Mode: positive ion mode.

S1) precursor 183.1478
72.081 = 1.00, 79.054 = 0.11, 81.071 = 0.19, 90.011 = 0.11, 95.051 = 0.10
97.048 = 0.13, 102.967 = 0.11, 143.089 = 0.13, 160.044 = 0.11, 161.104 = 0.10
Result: Ion C10H19N2O+, likely [M+H]+ of C10H18N2O; structure open. A better scan would help confirm this. Observed at 3.4 min.
Peak assignments: 79.054 C6H7+ | 72.081 C4H10N+

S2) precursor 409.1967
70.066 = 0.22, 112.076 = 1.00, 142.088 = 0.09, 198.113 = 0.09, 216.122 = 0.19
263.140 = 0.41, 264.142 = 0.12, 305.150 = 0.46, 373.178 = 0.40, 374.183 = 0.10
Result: Ion C20H29N2O7+, likely [M+H]+ of C20H28N2O7; structure open. Class: Carboxylic acids and derivatives. Observed at 3.6 min.
Peak assignments: 305.150 C16H21N2O4+ | 263.140 C19H19O+ | 216.122 C10H18NO4+ | 198.113 C10H16NO3+ | 112.076 C6H10NO+ | 70.066 C4H8N+
Chance of each structure for C20H28N2O7 [M+H]+: 0.15 CC1OC(N2CCCC2C(=O)NC(Cc2ccccc2)C(=O)O)C(O)C(O)C1O (in silico) | 0.85 none of these

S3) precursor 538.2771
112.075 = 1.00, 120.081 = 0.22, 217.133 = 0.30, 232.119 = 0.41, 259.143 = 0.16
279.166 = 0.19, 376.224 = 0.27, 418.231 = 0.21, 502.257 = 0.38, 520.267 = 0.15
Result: Ion C26H40N3O9+, likely [M+H]+ of C26H39N3O9; structure open. Observed at 3.6 min.
Peak assignments: 520.267 C26H38N3O8+ (H2O lost) | 502.257 C26H36N3O7+ (2 H2O lost) | 418.231 C22H32N3O5+ | 259.143 C15H19N2O2+ | 232.119 C13H16N2O2+• | 217.133 C13H17N2O+ | 120.081 C8H10N+ | 112.075 C6H10NO+
Chance of each structure for C26H39N3O9 [M+H]+: 0.09 CC(C)CC(NC(=O)C(Cc1ccccc1)NC(=O)C1CCCN1CC(=O)C(O)C(O)C(O)CO)C(=O)O (in silico) | 0.08 CCC(C)C(NC(=O)C(Cc1ccccc1)NC(=O)C1CCCN1CC(=O)C(O)C(O)C(O)CO)C(=O)O (in silico) | 0.83 none of these

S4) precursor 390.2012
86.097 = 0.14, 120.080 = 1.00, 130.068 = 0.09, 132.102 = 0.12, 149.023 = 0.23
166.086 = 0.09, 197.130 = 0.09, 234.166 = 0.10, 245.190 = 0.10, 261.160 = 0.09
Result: Tentative composition C20H28N3O5+. Observed at 3.6 min.
Peak assignments: 261.160 C15H21N2O2+ | 245.190 C17H25O+ | 166.086 C9H12NO2+ | 149.023 C8H5O3+ | 132.102 C6H14NO2+ | 120.080 C8H10N+ | 86.097 C5H12N+

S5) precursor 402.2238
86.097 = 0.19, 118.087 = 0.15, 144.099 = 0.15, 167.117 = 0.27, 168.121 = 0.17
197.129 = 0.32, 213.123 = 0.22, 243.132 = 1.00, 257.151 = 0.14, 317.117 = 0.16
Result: Small ions: 118.087 C5H12NO2+, 86.097 C5H12N+. Observed at 3.7 min.

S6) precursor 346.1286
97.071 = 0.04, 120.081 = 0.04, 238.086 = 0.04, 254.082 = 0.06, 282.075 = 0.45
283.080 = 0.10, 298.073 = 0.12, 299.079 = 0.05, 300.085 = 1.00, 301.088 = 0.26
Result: Ion C18H20NO6+, likely [M+H]+ of C18H19NO6; structure open. Observed at 3.7 min.
Peak assignments: 300.085 C16H14NO5+ (C2H6O lost) | 282.075 C16H12NO4+ (C2H8O2 lost) | 254.082 C15H12NO3+ (C3H8O3 lost) | 120.081 C8H10N+

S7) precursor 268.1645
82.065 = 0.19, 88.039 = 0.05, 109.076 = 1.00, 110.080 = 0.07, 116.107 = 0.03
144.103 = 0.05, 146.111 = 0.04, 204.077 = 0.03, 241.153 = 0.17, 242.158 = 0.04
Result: Ion C13H22N3O3+, likely [M+H]+ of C13H21N3O3; structure open. Class: Carboxylic acids and derivatives. Observed at 3.8 min.
Peak assignments: 241.153 C12H21N2O3+ (HCN lost) | 109.076 C6H9N2+ | 88.039 C3H6NO2+ | 82.065 C5H8N+

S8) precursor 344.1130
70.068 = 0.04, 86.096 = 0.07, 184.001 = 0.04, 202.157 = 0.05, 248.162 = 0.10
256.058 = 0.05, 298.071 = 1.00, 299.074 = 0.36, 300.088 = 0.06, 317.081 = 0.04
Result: Tentative composition C18H18NO6+. A better scan would help confirm this. Observed at 3.9 min.
Peak assignments: 298.071 C16H12NO5+ (C2H6O lost)

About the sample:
Mass spectrometer: impact
Preparation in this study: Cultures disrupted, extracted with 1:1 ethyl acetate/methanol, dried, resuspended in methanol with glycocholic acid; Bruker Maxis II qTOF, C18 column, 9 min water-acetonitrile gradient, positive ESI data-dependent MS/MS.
Sample metadata: time: 72 h; medium: Cordwell artificial sputum medium; run type: medium control; setting: static 24-well plate, 37 C
Dataset: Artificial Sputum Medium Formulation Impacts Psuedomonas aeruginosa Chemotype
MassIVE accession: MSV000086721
